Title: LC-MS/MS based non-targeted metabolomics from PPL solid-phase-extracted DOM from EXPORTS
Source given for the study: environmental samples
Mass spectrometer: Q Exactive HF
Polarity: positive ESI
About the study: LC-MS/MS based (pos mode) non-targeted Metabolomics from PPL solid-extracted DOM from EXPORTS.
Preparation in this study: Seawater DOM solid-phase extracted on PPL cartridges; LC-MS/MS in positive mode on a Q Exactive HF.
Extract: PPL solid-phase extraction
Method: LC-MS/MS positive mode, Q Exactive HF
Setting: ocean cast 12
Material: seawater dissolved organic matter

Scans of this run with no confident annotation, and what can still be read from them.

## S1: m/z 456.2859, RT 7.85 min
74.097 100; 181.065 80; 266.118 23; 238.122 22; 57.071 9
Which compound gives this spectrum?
Tentative formulas, best first: C26H38N3O4+ (67% of fragment height). If right, neutral C26H37N3O4, [M+H]+. Under C26H38N3O4+: main product ions: 266.118 C17H16NO2+, 181.065 C13H9O+, 74.097 C4H12N+, 57.071 C4H9+. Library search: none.

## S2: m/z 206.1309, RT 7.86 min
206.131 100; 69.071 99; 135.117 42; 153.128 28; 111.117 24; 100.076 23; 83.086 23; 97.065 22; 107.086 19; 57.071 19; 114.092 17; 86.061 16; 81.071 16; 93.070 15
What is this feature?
By mass alone: 153.128 C10H17O+, 135.117 C10H15+, 114.092 C6H12NO+, 111.117 C8H15+, 107.086 C8H11+, 100.076 C5H10NO+, 97.065 C6H9O+, 93.070 C7H9+, 86.061 C4H8NO+, 83.086 C6H11+, 81.071 C6H9+, 69.071 C5H9+. No formula scored well. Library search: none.

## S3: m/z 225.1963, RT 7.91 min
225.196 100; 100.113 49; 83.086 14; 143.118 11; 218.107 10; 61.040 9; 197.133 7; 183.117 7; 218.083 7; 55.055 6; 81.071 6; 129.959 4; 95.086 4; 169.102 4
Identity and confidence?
[M+H]+ of C13H24N2O, probably Dicyclohexylurea, O=C(NC1CCCCC1)NC1CCCCC1. (p = 0.90).
Ranked candidates for C13H24N2O [M+H]+: Dicyclohexylurea, O=C(NC1CCCCC1)NC1CCCCC1: 90% | not listed: 10%
Annotated peaks: 55.055: C4H7+ | 81.071: C6H9+ | 83.086: C6H11+ | 95.086: C7H11+ | 100.113: C6H14N+ | 143.118: C7H15N2O+ | 225.196: C13H25N2O+ precursor

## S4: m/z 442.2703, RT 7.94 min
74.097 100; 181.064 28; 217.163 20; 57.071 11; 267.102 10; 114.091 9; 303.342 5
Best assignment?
Tentative formulas, best first: C25H36N3O4+ (65% of fragment height). If right, neutral C25H35N3O4, [M+H]+. Under C25H36N3O4+: peaks explained: 114.091 C6H12NO+, 74.097 C4H12N+, 57.071 C4H9+. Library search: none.

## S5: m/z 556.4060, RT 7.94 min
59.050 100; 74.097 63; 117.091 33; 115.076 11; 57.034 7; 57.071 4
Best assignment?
Tentative formulas, best first: C27H58NO10+ (77% of fragment height). Under C27H58NO10+: assigned ions: 117.091 C6H13O2+, 115.076 C6H11O2+, 59.050 C3H7O+, 57.071 C4H9+, 57.034 C3H5O+. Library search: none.

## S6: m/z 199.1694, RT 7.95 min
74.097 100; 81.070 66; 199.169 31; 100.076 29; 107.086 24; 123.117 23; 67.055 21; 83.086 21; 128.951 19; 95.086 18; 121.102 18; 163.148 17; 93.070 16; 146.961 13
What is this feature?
The ion is C12H23O2+. (p = 1.00).
Annotated peaks: 67.055: C5H7+ | 81.070: C6H9+ | 83.086: C6H11+ | 93.070: C7H9+ | 95.086: C7H11+ | 107.086: C8H11+ | 121.102: C9H13+ | 123.117: C9H15+ | 163.148: C12H19+ | 199.169: C12H23O2+ precursor

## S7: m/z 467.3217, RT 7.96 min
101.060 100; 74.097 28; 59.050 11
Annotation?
Tentative composition C23H47O9+. Another ion of the same compound would help confirm this. (p = 0.84).
Annotated peaks: 59.050: C3H7O+ | 101.060: C5H9O2+

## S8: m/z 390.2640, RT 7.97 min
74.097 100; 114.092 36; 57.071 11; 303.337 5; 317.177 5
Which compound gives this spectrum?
Tentative composition C23H36NO4+. (p = 0.57).
Annotated peaks: 57.071: C4H9+ | 74.097: C4H12N+ | 114.092: C6H12NO+
